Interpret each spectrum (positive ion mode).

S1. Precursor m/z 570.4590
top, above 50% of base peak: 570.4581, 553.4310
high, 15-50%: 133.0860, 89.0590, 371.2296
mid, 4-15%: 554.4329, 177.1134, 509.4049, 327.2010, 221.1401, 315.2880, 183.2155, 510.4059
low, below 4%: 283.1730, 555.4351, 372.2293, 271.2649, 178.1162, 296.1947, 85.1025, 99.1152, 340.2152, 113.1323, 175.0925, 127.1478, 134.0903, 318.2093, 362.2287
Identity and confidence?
The ion is C29H64NO9+. This scan alone may not settle the call. RT 6.7 min.
Candidates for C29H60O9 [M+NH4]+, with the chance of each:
  CCCCCCCCCCCCCOCCOCCOCCOCCOCCOCCOCCOCCO (0.19)
  none of these (0.81)
Peak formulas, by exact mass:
  89.0590 C4H9O2+
  327.2010 C14H31O8+
  509.4049 C27H57O8+ loss of C2H7NO
  553.4310 C29H61O9+ loss of NH3
  570.4581 precursor

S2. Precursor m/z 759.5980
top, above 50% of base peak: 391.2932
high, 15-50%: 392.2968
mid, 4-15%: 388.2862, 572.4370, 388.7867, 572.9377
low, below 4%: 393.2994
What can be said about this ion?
C42H80N4NaO6+; most likely C21H40N2O3 as [2M+Na]+. No structure assigned. This ion alone may not settle the call. RT 6.7 min.
Peak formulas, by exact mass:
  391.2932 C21H40N2NaO3+
  572.4370 C32H59N3NaO4+

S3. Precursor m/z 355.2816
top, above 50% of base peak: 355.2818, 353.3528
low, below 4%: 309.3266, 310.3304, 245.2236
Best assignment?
The ion is C19H40NaO4+. This ion alone may not settle the call. RT 6.7 min.

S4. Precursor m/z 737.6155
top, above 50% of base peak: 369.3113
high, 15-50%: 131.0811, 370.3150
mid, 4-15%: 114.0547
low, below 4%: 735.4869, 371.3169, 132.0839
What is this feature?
Ion formula probably C42H81N4O6+. RT 6.7 min.
Peak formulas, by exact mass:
  114.0547 C5H8NO2+
  131.0811 C5H11N2O2+
  369.3113 C21H41N2O3+

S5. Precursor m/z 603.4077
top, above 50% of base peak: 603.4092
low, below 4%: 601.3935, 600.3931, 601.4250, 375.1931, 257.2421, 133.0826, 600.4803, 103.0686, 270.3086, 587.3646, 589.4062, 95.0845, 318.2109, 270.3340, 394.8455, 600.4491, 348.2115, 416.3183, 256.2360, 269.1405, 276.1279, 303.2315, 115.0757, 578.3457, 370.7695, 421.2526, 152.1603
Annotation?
Ion formula probably C30H60NaO10+. This ion alone may not settle the call. RT 6.8 min.

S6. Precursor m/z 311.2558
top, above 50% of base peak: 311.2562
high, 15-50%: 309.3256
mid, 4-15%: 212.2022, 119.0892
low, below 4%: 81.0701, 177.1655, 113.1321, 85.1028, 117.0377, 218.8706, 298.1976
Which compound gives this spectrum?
The ion is C17H36NaO3+. This ion alone may not settle the call. RT 6.8 min.

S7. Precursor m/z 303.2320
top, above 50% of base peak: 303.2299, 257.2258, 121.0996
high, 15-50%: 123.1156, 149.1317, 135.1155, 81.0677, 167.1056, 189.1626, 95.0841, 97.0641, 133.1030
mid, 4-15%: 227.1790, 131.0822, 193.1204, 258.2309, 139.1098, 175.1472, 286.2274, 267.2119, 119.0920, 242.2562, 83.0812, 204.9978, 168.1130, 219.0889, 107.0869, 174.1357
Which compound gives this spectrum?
The ion is C20H31O2+. RT 6.8 min.

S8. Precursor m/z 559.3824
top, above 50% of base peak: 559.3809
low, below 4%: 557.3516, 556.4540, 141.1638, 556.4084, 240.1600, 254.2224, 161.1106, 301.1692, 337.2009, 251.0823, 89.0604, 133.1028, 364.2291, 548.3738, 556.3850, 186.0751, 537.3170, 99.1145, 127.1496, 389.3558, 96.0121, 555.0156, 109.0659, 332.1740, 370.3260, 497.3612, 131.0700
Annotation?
Ion formula probably C28H56NaO9+. This scan alone may not settle the call. RT 6.8 min.

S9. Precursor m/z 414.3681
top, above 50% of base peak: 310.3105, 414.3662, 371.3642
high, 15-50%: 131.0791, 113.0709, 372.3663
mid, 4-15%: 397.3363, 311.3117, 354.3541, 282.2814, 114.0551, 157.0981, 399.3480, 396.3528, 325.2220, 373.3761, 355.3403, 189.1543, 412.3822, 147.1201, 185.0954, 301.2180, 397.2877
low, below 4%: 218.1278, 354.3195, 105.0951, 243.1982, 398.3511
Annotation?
The ion is C23H48N3O3+. This scan alone may not settle the call. RT 6.8 min.
Candidates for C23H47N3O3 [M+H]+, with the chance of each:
  N-[2-[carbamoyl(2-hydroxyethyl)amino]ethyl]octadecanamide, CCCCCCCCCCCCCCCCCC(=O)NCCN(CCO)C(N)=O (0.11)
  none of these (0.89)
Peak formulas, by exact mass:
  113.0709 C5H9N2O+
  114.0551 C5H8NO2+
  185.0954 C13H13O+
  310.3105 C20H40NO+
  371.3642 C22H47N2O2+ loss of HNCO
  414.3662 precursor

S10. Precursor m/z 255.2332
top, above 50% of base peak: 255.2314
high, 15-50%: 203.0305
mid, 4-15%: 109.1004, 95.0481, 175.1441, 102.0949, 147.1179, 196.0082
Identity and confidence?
Ion formula probably C16H31O2+. This scan alone may not settle the call. RT 6.8 min.

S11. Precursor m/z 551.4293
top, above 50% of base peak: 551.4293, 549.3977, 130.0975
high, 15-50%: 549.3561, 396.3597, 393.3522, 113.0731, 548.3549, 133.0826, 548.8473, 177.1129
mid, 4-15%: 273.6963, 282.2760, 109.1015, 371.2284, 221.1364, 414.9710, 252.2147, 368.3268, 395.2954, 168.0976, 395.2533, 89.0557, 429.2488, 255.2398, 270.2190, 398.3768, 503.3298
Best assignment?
Small ions: 130.0975 C5H12N3O+, 109.1015 C8H13+. RT 6.8 min.

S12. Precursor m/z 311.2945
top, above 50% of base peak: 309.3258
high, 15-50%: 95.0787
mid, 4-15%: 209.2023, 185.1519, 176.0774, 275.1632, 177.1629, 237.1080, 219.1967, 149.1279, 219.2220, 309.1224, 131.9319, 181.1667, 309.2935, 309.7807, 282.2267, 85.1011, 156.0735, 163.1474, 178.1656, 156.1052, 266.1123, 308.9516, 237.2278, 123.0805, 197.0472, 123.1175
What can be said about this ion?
Ion formula probably C20H39O2+. RT 6.8 min.

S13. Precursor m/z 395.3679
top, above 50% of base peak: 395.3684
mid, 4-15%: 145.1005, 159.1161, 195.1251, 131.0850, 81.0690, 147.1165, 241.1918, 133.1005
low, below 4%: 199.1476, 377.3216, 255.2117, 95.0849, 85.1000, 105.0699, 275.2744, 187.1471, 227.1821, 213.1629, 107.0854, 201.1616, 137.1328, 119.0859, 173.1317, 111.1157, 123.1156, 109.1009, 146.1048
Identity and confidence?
Ion formula probably C29H47+. RT 6.9 min.
Candidates, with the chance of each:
  Ikshusterol, CCC(CCC(C)C1CCC2C3C(O)C=C4CC(O)CCC4(C)C3CCC12C)C(C)C as [M+H-2H2O]+ (0.19)
  Stigmast-4-ene-3,6-diol, CCC(CCC(C)C1CCC2C3CC(O)C4=CC(O)CCC4(C)C3CCC12C)C(C)C as [M+H-2H2O]+ (0.04)
  CCC(CCC(C)C1CCC2C3C=CC4=CC=CCC4(C)C3CCC12C)C(C)C as [M+H]+ (0.04)
  none of these (0.73)
Peak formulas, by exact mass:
  81.0690 C6H9+
  95.0849 C7H11+
  105.0699 C8H9+
  107.0854 C8H11+
  109.1009 C8H13+
  111.1157 C8H15+
  119.0859 C9H11+
  131.0850 C10H11+
  137.1328 C10H17+
  145.1005 C11H13+
  147.1165 C11H15+
  159.1161 C12H15+
  173.1317 C13H17+
  187.1471 C14H19+
  199.1476 C15H19+
  213.1629 C16H21+
  395.3684 precursor

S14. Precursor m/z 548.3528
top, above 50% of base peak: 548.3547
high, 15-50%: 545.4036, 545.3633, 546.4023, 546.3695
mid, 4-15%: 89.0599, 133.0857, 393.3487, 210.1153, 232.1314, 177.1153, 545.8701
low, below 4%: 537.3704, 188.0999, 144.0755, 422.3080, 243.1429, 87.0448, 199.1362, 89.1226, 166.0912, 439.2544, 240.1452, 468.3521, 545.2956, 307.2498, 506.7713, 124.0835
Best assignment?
Small ions: 89.0599 C4H9O2+. RT 6.9 min.

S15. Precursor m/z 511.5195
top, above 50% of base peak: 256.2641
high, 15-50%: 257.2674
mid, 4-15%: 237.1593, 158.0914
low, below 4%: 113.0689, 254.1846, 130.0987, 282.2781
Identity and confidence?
Possibly a dimer of the ion at 256.2641. Ranked ion formulas (unconfirmed): C32H67N2O2+ (score 0.67, explains 47%). If right, neutral C32H66N2O2, [M+H]+. RT 6.9 min.

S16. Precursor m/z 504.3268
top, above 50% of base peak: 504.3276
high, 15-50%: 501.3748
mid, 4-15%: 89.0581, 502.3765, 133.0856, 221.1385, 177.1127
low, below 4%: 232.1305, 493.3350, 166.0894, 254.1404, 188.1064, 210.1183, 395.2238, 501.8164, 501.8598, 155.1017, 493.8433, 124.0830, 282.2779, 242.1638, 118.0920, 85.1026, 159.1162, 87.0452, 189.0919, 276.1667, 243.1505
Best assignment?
Small ions: 159.1162 C12H15+. RT 6.9 min.

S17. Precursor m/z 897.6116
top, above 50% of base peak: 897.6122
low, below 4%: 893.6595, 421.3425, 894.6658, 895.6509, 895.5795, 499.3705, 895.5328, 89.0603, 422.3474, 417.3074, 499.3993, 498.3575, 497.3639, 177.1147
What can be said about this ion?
Ion formula probably C44H90NaO16+. This ion alone may not settle the call. RT 6.9 min.

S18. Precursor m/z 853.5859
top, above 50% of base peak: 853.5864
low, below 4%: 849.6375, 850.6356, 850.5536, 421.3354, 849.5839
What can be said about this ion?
Ion formula probably C42H86NaO15+. This ion alone may not settle the call. RT 6.9 min.

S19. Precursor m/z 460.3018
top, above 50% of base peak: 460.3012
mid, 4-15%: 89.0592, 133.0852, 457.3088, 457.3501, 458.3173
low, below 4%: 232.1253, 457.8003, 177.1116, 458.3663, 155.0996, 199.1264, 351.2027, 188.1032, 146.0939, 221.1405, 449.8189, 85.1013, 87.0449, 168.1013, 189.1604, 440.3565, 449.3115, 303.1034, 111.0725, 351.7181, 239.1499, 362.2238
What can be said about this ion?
Small ions: 89.0592 C4H9O2+, 85.1013 C6H13+. RT 7.0 min.
